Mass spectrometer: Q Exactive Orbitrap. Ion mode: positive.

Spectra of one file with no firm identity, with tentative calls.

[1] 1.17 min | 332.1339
strong (>30%): 108.0812 [C7H10N+] 332.1339 [C14H22NO8+ precursor] 152.0706 [C8H10NO2+ loss of C6H12O6] 314.1234 [C14H20NO7+ loss of H2O]
medium (5-30%): 124.0759 [C7H10NO+] 136.0757 [C8H10NO+ loss of C6H12O7] 170.0813 [C8H12NO3+ loss of C6H10O5] 134.0602 [C8H8NO+ loss of C6H14O7] 69.0343 [C4H5O+] 85.0290 [C4H5O2+] 106.0654 [C7H8N+]
weak (<5%): 123.0679 97.0290 67.0548
Interpretation: [M+H]+ of C14H21NO8; a weak lead is Pyridoxine + O-Hex, Cc1ncc(COC2OC(CO)C(O)C(O)C2O)c(CO)c1O or something close to it.
Ranked candidates for C14H21NO8 [M+H]+: 0.24 Pyridoxine + O-Hex, Cc1ncc(COC2OC(CO)C(O)C(O)C2O)c(CO)c1O; 0.06 Cc1ncc(COCC2OC(O)C(O)C(O)C2O)c(CO)c1O; 0.04 Cc1ncc(COC2(CO)OC(CO)C(O)C2O)c(CO)c1O; 0.66 something else

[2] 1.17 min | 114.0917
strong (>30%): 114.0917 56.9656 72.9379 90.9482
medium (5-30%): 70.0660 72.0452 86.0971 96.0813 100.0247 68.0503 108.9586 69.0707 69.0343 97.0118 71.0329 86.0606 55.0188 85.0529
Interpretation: Best ion formula, uncertain: C6H12NO+.
